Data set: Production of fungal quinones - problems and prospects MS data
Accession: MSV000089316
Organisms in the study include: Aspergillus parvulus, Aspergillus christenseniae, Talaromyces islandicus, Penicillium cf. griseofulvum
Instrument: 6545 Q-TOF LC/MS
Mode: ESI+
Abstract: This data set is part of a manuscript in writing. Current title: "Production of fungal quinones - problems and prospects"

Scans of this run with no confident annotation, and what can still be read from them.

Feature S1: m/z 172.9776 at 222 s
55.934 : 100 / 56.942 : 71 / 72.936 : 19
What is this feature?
Reads as inorganic or metal-containing ion.

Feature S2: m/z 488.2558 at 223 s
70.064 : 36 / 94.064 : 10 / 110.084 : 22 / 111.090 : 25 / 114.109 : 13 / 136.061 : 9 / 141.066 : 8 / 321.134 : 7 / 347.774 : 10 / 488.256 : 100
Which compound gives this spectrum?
By mass alone: 70.064 C4H8N+. Often a marker: 70.064 (proline immonium); isomers are possible. Formula candidates: C29H34N3O4+, score 0.21.

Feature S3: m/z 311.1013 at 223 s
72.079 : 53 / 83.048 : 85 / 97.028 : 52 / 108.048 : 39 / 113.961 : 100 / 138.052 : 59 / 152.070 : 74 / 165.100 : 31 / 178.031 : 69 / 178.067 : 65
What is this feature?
Ion C15H16N2NaO4+, likely [M+Na]+ of C15H16N2O4; structure open. A better scan would help confirm this.
Assigned peaks: 72.079: C4H10N+ | 83.048: C5H7O+ | 97.028: C5H5O2+ | 138.052: C5H9NNaO2+ | 152.070: C8H10NO2+
Ranked candidates for C15H16N2O4 [M+Na]+: 3-(1H-indol-3-yl)-2-(4-oxobutanoylamino)propanoic acid, O=CCCC(=O)NC(Cc1c[nH]c2ccccc12)C(=O)O 0.10 | 3-(1H-indol-3-yl)-2-(3-oxobutanoylamino)propanoic acid, CC(=O)CC(=O)NC(Cc1c[nH]c2ccccc12)C(=O)O 0.05 | none of these 0.85

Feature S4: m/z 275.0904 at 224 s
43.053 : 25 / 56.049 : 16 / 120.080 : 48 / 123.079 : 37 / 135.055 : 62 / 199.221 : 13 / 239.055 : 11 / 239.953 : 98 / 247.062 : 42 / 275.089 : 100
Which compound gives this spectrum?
By mass alone: 56.049 C3H6N+, 43.053 C3H7+.

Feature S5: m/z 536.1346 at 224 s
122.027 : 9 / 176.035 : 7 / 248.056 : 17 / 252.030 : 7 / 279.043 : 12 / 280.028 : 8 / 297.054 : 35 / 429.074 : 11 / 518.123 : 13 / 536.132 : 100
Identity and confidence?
Ion C23H26N3O10S+, likely [M+H]+ of C23H25N3O10S; structure open. A better scan would help confirm this.
Assigned peaks: 122.027: C3H8NO2S+ | 176.035: C9H6NO3+ | 429.074: C20H17N2O7S+ | 518.123: C23H24N3O9S+ | 536.132: C23H26N3O10S+ precursor

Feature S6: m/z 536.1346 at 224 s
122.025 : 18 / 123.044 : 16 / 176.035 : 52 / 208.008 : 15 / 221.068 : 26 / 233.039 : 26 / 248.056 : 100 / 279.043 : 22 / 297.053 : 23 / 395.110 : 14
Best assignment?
Ion C23H26N3O10S+, likely [M+H]+ of C23H25N3O10S; structure open. A better scan would help confirm this.
Assigned peaks: 123.044: C7H7O2+ | 176.035: C9H6NO3+ | 208.008: C5H6NO8+

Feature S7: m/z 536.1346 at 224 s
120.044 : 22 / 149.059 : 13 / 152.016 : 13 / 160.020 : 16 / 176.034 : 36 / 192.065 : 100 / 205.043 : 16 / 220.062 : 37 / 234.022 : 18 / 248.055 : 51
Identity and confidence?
Ion C23H26N3O10S+, likely [M+H]+ of C23H25N3O10S; structure open. A better scan would help confirm this.
Assigned peaks: 120.044: C7H6NO+ | 149.059: C9H9O2+ | 152.016: C7H6NOS+ | 160.020: C9H6NS+ | 176.034: C9H6NO3+ | 192.065: C10H10NO3+

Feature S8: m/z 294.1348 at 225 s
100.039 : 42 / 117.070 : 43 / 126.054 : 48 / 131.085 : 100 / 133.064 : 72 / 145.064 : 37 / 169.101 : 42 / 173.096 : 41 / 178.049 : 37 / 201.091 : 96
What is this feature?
Ion C15H20NO5+, likely [M+H]+ of C15H19NO5; structure open.
Assigned peaks: 100.039: C4H6NO2+ | 117.070: C9H9+ | 126.054: C6H8NO2+ | 131.085: C10H11+ | 133.064: C9H9O+ | 145.064: C10H9O+ | 169.101: C13H13+ | 173.096: C12H13O+ | 178.049: C9H8NO3+ | 201.091: C13H13O2+
Ranked candidates for C15H19NO5 [M+H]+: CC(=O)C1C2CCC([N+](=O)[O-])CC2=CC2C(=O)OC(C)C21 0.15 | ethyl 2-acetyl-3-(4-methylphenyl)-4-nitrobutanoate, CCOC(=O)C(C(C)=O)C(C[N+](=O)[O-])c1ccc(C)cc1 0.03 | none of these 0.82

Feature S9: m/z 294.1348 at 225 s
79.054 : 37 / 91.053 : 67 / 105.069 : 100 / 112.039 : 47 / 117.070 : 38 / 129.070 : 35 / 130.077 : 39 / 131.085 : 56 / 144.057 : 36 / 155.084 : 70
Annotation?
Ion formula probably C15H20NO5+.
Assigned peaks: 79.054: C6H7+ | 91.053: C7H7+ | 105.069: C8H9+ | 112.039: C5H6NO2+ | 117.070: C9H9+ | 129.070: C10H9+ | 131.085: C10H11+ | 155.084: C12H11+

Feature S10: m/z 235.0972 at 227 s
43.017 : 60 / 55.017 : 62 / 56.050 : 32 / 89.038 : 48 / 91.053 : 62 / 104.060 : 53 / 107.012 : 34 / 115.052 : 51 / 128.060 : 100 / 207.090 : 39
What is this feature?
[M+H]+ of C13H14O4; a weak lead is Goniodiol, O=C1C=CCC(C(O)C(O)c2ccccc2)O1 or something close to it.
Assigned peaks: 43.017: C2H3O+ | 55.017: C3H3O+ | 89.038: C7H5+ | 91.053: C7H7+
Ranked candidates for C13H14O4 [M+H]+: Goniodiol, O=C1C=CCC(C(O)C(O)c2ccccc2)O1 0.45 | none of these 0.55

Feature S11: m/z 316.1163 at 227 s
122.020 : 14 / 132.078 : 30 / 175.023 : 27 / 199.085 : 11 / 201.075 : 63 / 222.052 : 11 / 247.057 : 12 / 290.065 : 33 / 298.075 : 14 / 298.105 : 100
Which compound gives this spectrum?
Ion C15H19NNaO5+, likely [M+Na]+ of C15H19NO5; structure open. This ion alone may not settle the call.
Assigned peaks: 122.020: C4H5NNaO2+ | 132.078: C7H11NNa+ | 201.075: C9H13O5+ | 247.057: C11H12NaO5+ | 298.105: C15H17NNaO4+

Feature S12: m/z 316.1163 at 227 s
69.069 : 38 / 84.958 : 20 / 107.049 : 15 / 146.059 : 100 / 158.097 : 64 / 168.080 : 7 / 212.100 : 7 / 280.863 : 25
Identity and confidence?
Ion C15H19NNaO5+, likely [M+Na]+ of C15H19NO5; structure open. This ion alone may not settle the call.
Assigned peaks: 69.069: C5H9+ | 107.049: C7H7O+ | 146.059: C9H8NO+ | 158.097: C11H12N+ | 168.080: C12H10N+

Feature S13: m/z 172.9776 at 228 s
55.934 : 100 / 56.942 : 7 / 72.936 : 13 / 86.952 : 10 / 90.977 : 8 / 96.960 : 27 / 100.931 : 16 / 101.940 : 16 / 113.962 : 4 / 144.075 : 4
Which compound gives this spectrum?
Reads as inorganic or metal-containing ion.

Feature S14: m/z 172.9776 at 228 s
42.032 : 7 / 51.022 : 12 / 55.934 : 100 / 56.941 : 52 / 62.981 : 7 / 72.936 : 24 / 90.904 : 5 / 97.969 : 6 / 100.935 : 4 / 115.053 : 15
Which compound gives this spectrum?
Reads as inorganic or metal-containing ion.

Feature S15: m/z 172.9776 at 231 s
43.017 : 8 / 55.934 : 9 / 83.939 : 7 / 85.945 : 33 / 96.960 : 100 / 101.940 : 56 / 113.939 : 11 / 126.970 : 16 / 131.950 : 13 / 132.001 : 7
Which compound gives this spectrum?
Reads as inorganic or metal-containing ion.

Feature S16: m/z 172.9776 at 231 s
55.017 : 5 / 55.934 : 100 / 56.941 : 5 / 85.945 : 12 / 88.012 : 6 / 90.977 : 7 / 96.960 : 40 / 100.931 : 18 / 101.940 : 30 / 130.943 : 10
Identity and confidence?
Reads as inorganic or metal-containing ion.

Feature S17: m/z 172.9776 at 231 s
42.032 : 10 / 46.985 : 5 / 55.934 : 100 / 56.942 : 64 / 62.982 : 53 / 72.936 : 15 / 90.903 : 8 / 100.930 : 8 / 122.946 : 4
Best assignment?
Reads as inorganic or metal-containing ion.

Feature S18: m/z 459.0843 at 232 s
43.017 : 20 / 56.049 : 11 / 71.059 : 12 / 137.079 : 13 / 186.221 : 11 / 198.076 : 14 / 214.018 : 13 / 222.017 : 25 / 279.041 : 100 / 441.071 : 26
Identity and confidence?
Precursor loses H2O to 441.071. By mass alone: 71.059 C3H7N2+, 56.049 C3H6N+, 43.017 C2H3O+. Formula candidates: C15H20N2NaO13+, score 0.37; C22H16N2NaO8+, score 0.16.

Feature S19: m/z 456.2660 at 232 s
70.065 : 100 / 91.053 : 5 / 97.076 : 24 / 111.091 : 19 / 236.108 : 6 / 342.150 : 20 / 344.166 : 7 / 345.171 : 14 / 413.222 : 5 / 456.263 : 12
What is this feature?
By mass alone: 111.091 C6H11N2+, 97.076 C5H9N2+, 70.065 C4H8N+. Often a marker: 70.065 (proline immonium); isomers are possible. Formula candidates: C29H34N3O2+, score 0.30.

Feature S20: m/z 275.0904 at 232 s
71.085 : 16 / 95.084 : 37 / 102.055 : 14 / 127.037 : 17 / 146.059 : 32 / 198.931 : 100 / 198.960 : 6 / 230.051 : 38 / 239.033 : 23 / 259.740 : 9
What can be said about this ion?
By mass alone: 102.055 C4H8NO2+, 71.085 C5H11+.

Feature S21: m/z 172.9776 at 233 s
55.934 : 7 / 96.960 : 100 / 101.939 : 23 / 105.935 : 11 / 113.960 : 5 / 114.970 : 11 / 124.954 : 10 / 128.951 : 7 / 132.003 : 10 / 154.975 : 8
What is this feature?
Reads as inorganic or metal-containing ion.

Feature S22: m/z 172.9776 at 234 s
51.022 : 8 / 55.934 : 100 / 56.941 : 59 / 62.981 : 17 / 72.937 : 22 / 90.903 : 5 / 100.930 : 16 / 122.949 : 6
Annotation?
Reads as inorganic or metal-containing ion.

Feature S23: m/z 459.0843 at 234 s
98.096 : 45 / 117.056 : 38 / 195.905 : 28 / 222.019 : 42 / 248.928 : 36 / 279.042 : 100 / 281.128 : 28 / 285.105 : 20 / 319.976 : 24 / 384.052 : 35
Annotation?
By mass alone: 98.096 C6H12N+.

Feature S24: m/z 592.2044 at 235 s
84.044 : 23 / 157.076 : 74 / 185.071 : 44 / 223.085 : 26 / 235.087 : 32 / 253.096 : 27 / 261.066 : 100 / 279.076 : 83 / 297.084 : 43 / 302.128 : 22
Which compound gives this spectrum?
Not annotated.

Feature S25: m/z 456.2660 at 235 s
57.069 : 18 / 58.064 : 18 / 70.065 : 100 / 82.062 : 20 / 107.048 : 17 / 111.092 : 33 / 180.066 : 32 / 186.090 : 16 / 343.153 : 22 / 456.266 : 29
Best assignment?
By mass alone: 111.092 C6H11N2+, 70.065 C4H8N+, 58.064 C3H8N+, 57.069 C4H9+. Often a marker: 70.065 (proline immonium); isomers are possible.

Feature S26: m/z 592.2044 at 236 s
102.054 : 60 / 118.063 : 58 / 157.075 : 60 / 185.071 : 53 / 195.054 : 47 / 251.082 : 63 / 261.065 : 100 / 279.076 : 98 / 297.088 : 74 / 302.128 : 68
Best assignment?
By mass alone: 102.054 C4H8NO2+.

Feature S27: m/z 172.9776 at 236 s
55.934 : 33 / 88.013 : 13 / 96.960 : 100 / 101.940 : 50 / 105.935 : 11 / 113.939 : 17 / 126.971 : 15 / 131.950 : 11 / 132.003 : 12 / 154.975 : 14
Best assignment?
Reads as inorganic or metal-containing ion.

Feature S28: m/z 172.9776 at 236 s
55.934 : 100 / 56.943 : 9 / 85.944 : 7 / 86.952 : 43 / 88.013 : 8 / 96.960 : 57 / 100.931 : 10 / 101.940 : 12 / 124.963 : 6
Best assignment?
Reads as inorganic or metal-containing ion.

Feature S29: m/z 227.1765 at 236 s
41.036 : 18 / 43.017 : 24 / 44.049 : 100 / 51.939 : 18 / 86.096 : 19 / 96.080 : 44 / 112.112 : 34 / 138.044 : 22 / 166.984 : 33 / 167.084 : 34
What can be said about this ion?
Ion formula probably C12H23N2O2+. Likely class: Carboxylic acids and derivatives.
Assigned peaks: 43.017: C2H3O+ | 44.049: C2H6N+ | 86.096: C5H12N+ | 96.080: C6H10N+ | 112.112: C7H14N+

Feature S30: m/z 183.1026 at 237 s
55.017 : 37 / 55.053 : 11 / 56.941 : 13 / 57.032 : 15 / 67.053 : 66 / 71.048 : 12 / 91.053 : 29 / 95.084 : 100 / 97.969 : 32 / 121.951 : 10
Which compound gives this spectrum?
Ion C10H15O3+, likely [M+H]+ of C10H14O3; structure open.
Assigned peaks: 55.017: C3H3O+ | 55.053: C4H7+ | 57.032: C3H5O+ | 67.053: C5H7+ | 71.048: C4H7O+ | 91.053: C7H7+ | 95.084: C7H11+

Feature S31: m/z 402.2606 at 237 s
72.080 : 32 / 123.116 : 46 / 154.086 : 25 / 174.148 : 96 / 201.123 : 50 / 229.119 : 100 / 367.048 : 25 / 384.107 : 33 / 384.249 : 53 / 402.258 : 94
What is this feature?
Ion C19H36N3O6+, likely [M+H]+ of C19H35N3O6; structure open. Likely class: Polypeptides. A better scan would help confirm this.
Assigned peaks: 72.080: C4H10N+ | 123.116: C9H15+ | 154.086: C8H12NO2+ | 174.148: C9H20NO2+ | 201.123: C9H17N2O3+ | 229.119: C10H17N2O4+ | 384.249: C19H34N3O5+ | 402.258: C19H36N3O6+ precursor

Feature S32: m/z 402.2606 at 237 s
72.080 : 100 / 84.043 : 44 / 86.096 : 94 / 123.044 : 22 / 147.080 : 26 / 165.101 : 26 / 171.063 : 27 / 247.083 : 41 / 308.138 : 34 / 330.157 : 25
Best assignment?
Ion C19H36N3O6+, likely [M+H]+ of C19H35N3O6; structure open. Likely class: Polypeptides. A better scan would help confirm this.
Assigned peaks: 72.080: C4H10N+ | 84.043: C4H6NO+ | 86.096: C5H12N+ | 123.044: C7H7O2+ | 147.080: C10H11O+ | 165.101: C9H13N2O+

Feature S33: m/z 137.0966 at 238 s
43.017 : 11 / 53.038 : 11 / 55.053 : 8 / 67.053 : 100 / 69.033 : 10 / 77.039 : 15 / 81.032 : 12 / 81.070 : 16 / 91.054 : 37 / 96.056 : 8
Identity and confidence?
Ion C9H13O+, likely [M+H]+ of C9H12O; structure open. Likely class: Organooxygen compounds.
Assigned peaks: 43.017: C2H3O+ | 53.038: C4H5+ | 55.053: C4H7+ | 67.053: C5H7+ | 69.033: C4H5O+ | 77.039: C6H5+ | 81.032: C5H5O+ | 81.070: C6H9+ | 91.054: C7H7+
Ranked candidates for C9H12O [M+H]+: 2-but-3-enylcyclopent-2-en-1-one, C=CCCC1=CCCC1=O 0.14 | 1-prop-2-enylbicyclo[3.1.0]hexan-2-one, C=CCC12CC1CCC2=O 0.07 | C=CCCC=CC=CC=O (in silico) 0.07 | 5-methyl-5-prop-2-enylcyclopent-2-en-1-one, C=CCC1(C)CC=CC1=O 0.05 | 3-but-3-enylcyclopent-2-en-1-one, C=CCCC1=CC(=O)CC1 0.04 | none of these 0.63

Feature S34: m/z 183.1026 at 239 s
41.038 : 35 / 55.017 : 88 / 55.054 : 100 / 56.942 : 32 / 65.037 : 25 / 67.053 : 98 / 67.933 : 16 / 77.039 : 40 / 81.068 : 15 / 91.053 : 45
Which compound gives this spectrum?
Ion C10H15O3+, likely [M+H]+ of C10H14O3; structure open.
Assigned peaks: 41.038: C3H5+ | 55.017: C3H3O+ | 55.054: C4H7+ | 65.037: C5H5+ | 67.053: C5H7+ | 77.039: C6H5+ | 81.068: C6H9+ | 91.053: C7H7+
